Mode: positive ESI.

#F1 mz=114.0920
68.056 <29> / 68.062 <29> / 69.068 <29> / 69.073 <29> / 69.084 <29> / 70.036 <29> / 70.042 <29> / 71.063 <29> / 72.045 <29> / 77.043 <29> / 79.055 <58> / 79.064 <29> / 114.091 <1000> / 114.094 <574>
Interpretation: Best ion formula, uncertain: C6H12NO+. tR 850 s.

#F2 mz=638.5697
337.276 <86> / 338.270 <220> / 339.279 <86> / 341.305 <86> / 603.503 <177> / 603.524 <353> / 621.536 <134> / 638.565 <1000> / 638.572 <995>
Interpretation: Best ion formula, uncertain: C39H76NO5+. tR 757 s.

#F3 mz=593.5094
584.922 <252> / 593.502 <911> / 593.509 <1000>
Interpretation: Likely inorganic or metal-containing ion. This scan alone may not settle the call. tR 336 s.

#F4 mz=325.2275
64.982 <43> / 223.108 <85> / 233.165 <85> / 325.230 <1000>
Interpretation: Best ion formula, uncertain: C21H29N2O+. tR 48 s.

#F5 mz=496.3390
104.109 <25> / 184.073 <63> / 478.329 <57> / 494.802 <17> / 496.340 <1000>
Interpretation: Best ion formula, uncertain: C24H51NO7P+. tR 175 s.

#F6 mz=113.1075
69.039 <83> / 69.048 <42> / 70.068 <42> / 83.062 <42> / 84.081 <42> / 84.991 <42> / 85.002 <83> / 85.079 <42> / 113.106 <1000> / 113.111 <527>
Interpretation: C6H13N2+; most likely C6H12N2 as [M+H]+. No structure assigned. tR 151 s.

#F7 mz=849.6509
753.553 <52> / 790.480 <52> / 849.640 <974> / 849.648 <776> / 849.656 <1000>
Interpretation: Best ion formula, uncertain: C47H91N2NaO7P+. This ion alone may not settle the call. tR 750 s.

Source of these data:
Organism: Homo sapiens
Preparation in this study: Plasma lipid extraction; UPLC (ACQUITY H-Class) coupled to TripleTOF 5600 mass spectrometer.
Clinical group: healthy control
Material: plasma
Title: Comparable plasma lipid changes in patients with high-grade cervical intraepithelial neoplasia and patients with cervical cancer
Accession: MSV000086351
